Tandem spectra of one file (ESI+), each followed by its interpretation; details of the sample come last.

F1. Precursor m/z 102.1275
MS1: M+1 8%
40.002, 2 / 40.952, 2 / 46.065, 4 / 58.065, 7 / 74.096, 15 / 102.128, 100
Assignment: [M+H]+ of C6H15N, probably Triethylamine, CCN(CC)CC. Class: Organonitrogen compounds. It comes off at 18.8 min. Energy setting: 50.
Possible structures for C6H15N [M+H]+ (probability): Triethylamine, CCN(CC)CC, p=0.71; other, p=0.29
Annotated peaks: m/z 46.065 C2H8N+ (loss of C4H8); m/z 58.065 C3H8N+ (loss of C3H8); m/z 74.096 C4H12N+ (loss of C2H4); m/z 102.128 C6H16N+ (precursor)

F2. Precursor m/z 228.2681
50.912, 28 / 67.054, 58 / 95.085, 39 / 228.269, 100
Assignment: Best ion formula, uncertain: C15H34N+. The spectrum may be mixed. It comes off at 19.0 min. Energy setting: 50.

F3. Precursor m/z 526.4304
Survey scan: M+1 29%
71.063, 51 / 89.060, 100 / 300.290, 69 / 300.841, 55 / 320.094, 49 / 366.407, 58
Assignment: Best ion formula, uncertain: C27H60NO8+. A better scan would help confirm this. Much of the strong signal is not assigned to this ion. It comes off at 18.8 min. Energy setting: 50.

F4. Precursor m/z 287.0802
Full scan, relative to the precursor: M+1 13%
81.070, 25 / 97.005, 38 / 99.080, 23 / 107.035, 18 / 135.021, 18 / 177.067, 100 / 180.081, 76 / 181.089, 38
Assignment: Best ion formula, uncertain: C9H21O6P2+. It comes off at 18.9 min. Energy setting: 50.
Possible structures for C9H20O6P2 [M+H]+ (probability): CCC1(COP(C)(=O)OC)COP(C)(=O)OC1, p=0.27; other, p=0.73
Annotated peaks: m/z 81.070 C6H9+; m/z 97.005 CH6O3P+; m/z 99.080 C6H11O+; m/z 177.067 C7H14O3P+

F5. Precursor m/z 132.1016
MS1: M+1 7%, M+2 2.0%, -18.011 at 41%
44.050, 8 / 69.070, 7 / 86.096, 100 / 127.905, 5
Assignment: [M+H]+ of C6H13NO2; probably Leucine, CC(C)CC(N)C(=O)O or a near isomer. Class: Carboxylic acids and derivatives. It comes off at 18.9 min. Energy setting: 50.
Possible structures for C6H13NO2 [M+H]+ (probability): Leucine, CC(C)CC(N)C(=O)O, p=0.82; other, p=0.18
Annotated peaks: m/z 44.050 C2H6N+ (loss of C4H8O2); m/z 69.070 C5H9+ (loss of CH5NO2); m/z 86.096 C5H12N+ (loss of CH2O2)

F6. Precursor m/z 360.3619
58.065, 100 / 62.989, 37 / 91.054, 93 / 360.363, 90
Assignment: [M]+ of C25H46N; probably Cetalkonium, CCCCCCCCCCCCCCCC[N+](C)(C)Cc1ccccc1 or a near isomer. Class: Benzene and substituted derivatives. The spectrum may be mixed. It comes off at 18.8 min. Energy setting: 50.
Possible structures for C25H46N [M]+ (probability): Cetalkonium, CCCCCCCCCCCCCCCC[N+](C)(C)Cc1ccccc1, p=0.76; benzyl-dimethyl-(2-methylpentadecyl)azanium, CCCCCCCCCCCCCC(C)C[N+](C)(C)Cc1ccccc1, p=0.06; benzyl-(2-ethyltetradecyl)-dimethylazanium, CCCCCCCCCCCCC(CC)C[N+](C)(C)Cc1ccccc1, p=0.05; other, p=0.13
Annotated peaks: m/z 58.065 C3H8N+; m/z 91.054 C7H7+; m/z 360.363 C25H46N+ (precursor)

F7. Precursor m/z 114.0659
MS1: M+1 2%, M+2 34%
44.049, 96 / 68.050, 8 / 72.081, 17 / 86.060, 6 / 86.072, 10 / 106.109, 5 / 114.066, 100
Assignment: [M+H]+ of C4H7N3O, probably Creatinine, CN1CC(=O)NC1=N. Class: Carboxylic acids and derivatives. It comes off at 19.0 min. Energy setting: 50.
Possible structures for C4H7N3O [M+H]+ (probability): Creatinine, CN1CC(=O)NC1=N, p=0.86; other, p=0.14
Annotated peaks: m/z 44.049 C2H6N+ (loss of C2H2N2O); m/z 86.072 C3H8N3+ (loss of CO); m/z 114.066 C4H8N3O+ (precursor)

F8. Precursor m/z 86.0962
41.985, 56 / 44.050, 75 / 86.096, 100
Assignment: Likely formula C5H11N ([M+H]+, ion C5H12N+). A better scan would help confirm this. It comes off at 19.0 min. Energy setting: 50.
Possible structures for C5H11N [M+H]+ (probability): Piperidine, C1CCNCC1, p=0.33; other, p=0.67
Annotated peaks: m/z 44.050 C2H6N+ (loss of C3H6); m/z 86.096 C5H12N+ (precursor)

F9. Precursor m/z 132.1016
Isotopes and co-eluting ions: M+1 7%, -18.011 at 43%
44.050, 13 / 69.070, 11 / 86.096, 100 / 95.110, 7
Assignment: [M+H]+ of C6H13NO2; probably Leucine, CC(C)CC(N)C(=O)O or a near isomer. Class: Carboxylic acids and derivatives. It comes off at 18.8 min. Energy setting: 50.
Possible structures for C6H13NO2 [M+H]+ (probability): Leucine, CC(C)CC(N)C(=O)O, p=0.82; other, p=0.18
Annotated peaks: m/z 44.050 C2H6N+ (loss of C4H8O2); m/z 69.070 C5H9+ (loss of CH5NO2); m/z 86.096 C5H12N+ (loss of CH2O2)

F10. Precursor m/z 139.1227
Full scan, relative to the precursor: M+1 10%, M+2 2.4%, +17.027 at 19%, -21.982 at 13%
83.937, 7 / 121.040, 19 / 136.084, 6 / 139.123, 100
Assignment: Best ion formula, uncertain: C8H15N2+. It comes off at 18.9 min. Energy setting: 50.

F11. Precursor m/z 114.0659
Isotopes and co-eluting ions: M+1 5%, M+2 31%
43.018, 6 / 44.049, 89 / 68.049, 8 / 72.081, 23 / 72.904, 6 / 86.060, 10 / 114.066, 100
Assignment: [M+H]+ of C4H7N3O, probably Creatinine, CN1CC(=O)NC1=N. Class: Carboxylic acids and derivatives. It comes off at 18.9 min. Energy setting: 50.
Possible structures for C4H7N3O [M+H]+ (probability): Creatinine, CN1CC(=O)NC1=N, p=0.86; other, p=0.14
Annotated peaks: m/z 43.018 C2H3O+ (loss of C2H5N3); m/z 44.049 C2H6N+ (loss of C2H2N2O); m/z 114.066 C4H8N3O+ (precursor)

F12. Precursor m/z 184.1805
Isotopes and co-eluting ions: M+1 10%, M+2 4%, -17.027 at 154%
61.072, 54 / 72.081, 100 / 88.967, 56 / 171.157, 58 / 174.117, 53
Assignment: Best ion formula, uncertain: C10H22N3+. Much of the strong signal is not assigned to this ion. It comes off at 18.8 min. Energy setting: 50.

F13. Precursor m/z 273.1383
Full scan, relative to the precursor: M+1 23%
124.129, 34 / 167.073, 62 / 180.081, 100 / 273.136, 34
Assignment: Best ion formula, uncertain: C19H17N2+. It comes off at 18.9 min. Energy setting: 50.
Possible structures for C19H16N2 [M+H]+ (probability): N,N'-diphenylbenzenecarboximidamide, c1ccc(N=C(Nc2ccccc2)c2ccccc2)cc1, p=0.28; N-(benzhydrylideneamino)aniline, c1ccc(NN=C(c2ccccc2)c2ccccc2)cc1, p=0.07; other, p=0.65
Annotated peaks: m/z 167.073 C12H9N+•; m/z 180.081 C13H10N+ (loss of C6H7N); m/z 273.136 C19H17N2+ (precursor)

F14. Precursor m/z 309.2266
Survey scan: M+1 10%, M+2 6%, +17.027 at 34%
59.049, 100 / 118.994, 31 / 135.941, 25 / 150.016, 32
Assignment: Likely formula C15H32O6 ([M+H]+, ion C15H33O6+). It comes off at 18.9 min. Energy setting: 50.
Possible structures for C15H32O6 [M+H]+ (probability): PPG (5), CC(O)COC(C)COC(C)COC(C)COC(C)CO, p=0.42; other, p=0.58
Annotated peaks: m/z 59.049 C3H7O+

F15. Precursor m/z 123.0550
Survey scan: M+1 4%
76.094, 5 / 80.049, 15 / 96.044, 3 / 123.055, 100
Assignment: Tentatively Nicotinamide, NC(=O)c1cccnc1 (C6H6N2O, [M+H]+). It comes off at 18.9 min. Energy setting: 50.
Possible structures for C6H6N2O [M+H]+ (probability): Nicotinamide, NC(=O)c1cccnc1, p=0.52; Isonicotinamide, NC(=O)c1ccncc1, p=0.11; other, p=0.37
Annotated peaks: m/z 80.049 C5H6N+ (loss of HNCO); m/z 96.044 C5H6NO+ (loss of HCN); m/z 123.055 C6H7N2O+ (precursor)

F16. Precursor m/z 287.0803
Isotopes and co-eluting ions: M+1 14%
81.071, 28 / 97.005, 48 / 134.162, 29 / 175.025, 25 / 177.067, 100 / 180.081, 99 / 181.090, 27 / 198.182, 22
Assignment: Tentatively CCC1(COP(C)(=O)OC)COP(C)(=O)OC1 (C9H20O6P2, [M+H]+). A better scan would help confirm this. It comes off at 18.9 min. Energy setting: 50.
Possible structures for C9H20O6P2 [M+H]+ (probability): CCC1(COP(C)(=O)OC)COP(C)(=O)OC1, p=0.50; other, p=0.50
Annotated peaks: m/z 81.071 C6H9+; m/z 97.005 CH6O3P+; m/z 177.067 C7H14O3P+

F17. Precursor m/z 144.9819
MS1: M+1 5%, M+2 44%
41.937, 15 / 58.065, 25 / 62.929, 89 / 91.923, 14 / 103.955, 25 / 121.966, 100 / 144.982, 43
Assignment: Likely inorganic or metal-containing ion. A better scan would help confirm this. It comes off at 18.9 min. Energy setting: 50.

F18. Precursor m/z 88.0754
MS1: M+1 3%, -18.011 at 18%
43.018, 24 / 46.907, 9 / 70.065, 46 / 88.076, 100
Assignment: Likely formula C4H9NO ([M+H]+, ion C4H10NO+). It comes off at 19.0 min. Energy setting: 50.
Possible structures for C4H9NO [M+H]+ (probability): 3-aminobut-3-en-2-ol, C=C(N)C(C)O, p=0.13; 2-(1-Aziridinyl)ethanol, OCCN1CC1, p=0.06; (1-methylaziridin-2-yl)methanol, CN1CC1CO, p=0.04; other, p=0.77
Annotated peaks: m/z 43.018 C2H3O+ (loss of C2H7N); m/z 70.065 C4H8N+ (loss of H2O); m/z 88.076 C4H10NO+ (precursor)

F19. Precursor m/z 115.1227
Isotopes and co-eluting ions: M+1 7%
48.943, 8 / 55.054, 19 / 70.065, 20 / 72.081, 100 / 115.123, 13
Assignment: Likely formula C6H14N2 ([M+H]+, ion C6H15N2+). It comes off at 19.0 min. Energy setting: 50.
Possible structures for C6H14N2 [M+H]+ (probability): 2,4,5-trimethylimidazolidine, CC1NC(C)C(C)N1, p=0.05; 2-methyl-1,3-diazepane, CC1NCCCCN1, p=0.04; N'-ethenylbutane-1,4-diamine, C=CNCCCCN, p=0.04; 2-(aziridin-1-yl)-2-methylpropan-1-amine, CC(C)(CN)N1CC1, p=0.03; other, p=0.84
Annotated peaks: m/z 55.054 C4H7+ (loss of C2H8N2); m/z 70.065 C4H8N+ (loss of C2H7N); m/z 72.081 C4H10N+ (loss of C2H5N); m/z 115.123 C6H15N2+ (precursor)

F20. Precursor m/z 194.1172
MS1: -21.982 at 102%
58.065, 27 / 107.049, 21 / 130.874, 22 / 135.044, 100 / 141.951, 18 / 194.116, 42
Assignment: Losses from the precursor: C3H9N to 135.044. Small ions: 58.065 C3H8N+. It comes off at 18.8 min. Energy setting: 50.

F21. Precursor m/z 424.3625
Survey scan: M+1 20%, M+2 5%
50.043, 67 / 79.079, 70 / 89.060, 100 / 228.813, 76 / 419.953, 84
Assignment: Best ion formula, uncertain: C22H50NO6+. A better scan would help confirm this. Much of the strong signal is not assigned to this ion. It comes off at 19.0 min. Energy setting: 50.

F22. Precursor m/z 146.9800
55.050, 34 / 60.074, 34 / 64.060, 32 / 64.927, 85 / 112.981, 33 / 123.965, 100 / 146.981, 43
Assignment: Likely inorganic or metal-containing ion. A better scan would help confirm this. It comes off at 18.9 min. Energy setting: 50.

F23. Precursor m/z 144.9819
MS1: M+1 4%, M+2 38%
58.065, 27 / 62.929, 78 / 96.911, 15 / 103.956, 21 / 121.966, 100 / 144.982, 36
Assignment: Likely inorganic or metal-containing ion. It comes off at 18.8 min. Energy setting: 50.

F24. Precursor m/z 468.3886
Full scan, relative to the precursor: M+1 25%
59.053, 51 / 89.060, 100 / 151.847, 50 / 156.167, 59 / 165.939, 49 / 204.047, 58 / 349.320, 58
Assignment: Best ion formula, uncertain: C24H54NO7+. A better scan would help confirm this. Much of the strong signal is not assigned to this ion. It comes off at 18.8 min. Energy setting: 50.

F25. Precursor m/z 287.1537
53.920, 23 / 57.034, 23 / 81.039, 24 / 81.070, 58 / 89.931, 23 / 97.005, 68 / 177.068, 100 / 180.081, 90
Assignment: Small ions: 81.070 C6H9+, 57.034 C3H5O+. The spectrum may be mixed. It comes off at 18.9 min. Energy setting: 50.

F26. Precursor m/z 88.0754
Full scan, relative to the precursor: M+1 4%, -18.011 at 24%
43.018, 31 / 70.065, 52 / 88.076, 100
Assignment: Likely formula C4H9NO ([M+H]+, ion C4H10NO+). It comes off at 18.9 min. Energy setting: 50.
Possible structures for C4H9NO [M+H]+ (probability): Dimethylacetamide, CC(=O)N(C)C, p=0.12; 3-aminobutan-2-one, CC(=O)C(C)N, p=0.07; pyrrolidin-3-ol, OC1CCNC1, p=0.04; 2-(1-Aziridinyl)ethanol, OCCN1CC1, p=0.03; other, p=0.74
Annotated peaks: m/z 43.018 C2H3O+ (loss of C2H7N); m/z 70.065 C4H8N+ (loss of H2O); m/z 88.076 C4H10NO+ (precursor)

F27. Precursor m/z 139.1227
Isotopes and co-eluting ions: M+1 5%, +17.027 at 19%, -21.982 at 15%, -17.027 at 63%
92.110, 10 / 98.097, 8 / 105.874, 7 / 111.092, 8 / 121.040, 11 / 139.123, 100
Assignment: Ion formula C8H15N2+; adduct and structure open. It comes off at 18.9 min. Energy setting: 50.

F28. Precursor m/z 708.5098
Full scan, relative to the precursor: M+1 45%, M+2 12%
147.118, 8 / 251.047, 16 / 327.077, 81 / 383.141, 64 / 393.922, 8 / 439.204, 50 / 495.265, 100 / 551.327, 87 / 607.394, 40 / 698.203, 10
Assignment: Candidate ion formulas, none certain: C44H71NO4P+ 0.30. It comes off at 18.9 min. Energy setting: 50.

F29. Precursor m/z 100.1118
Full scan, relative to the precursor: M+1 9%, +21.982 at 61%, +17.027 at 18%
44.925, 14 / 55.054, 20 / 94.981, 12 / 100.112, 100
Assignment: Ion formula C6H14N+; adduct and structure open. It comes off at 18.8 min. Energy setting: 50.

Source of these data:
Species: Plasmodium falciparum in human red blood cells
MS platform: Thermo Orbitrap Exploris 240
This injection: health: infected; time: 8 h; strain: PfD7-GFP; material: red blood cells; dose: 41 µM; chromatography: HILIC; Atlantis Premier BEH Z-HILIC (100 x 2.1mm, 1.7um)
Study: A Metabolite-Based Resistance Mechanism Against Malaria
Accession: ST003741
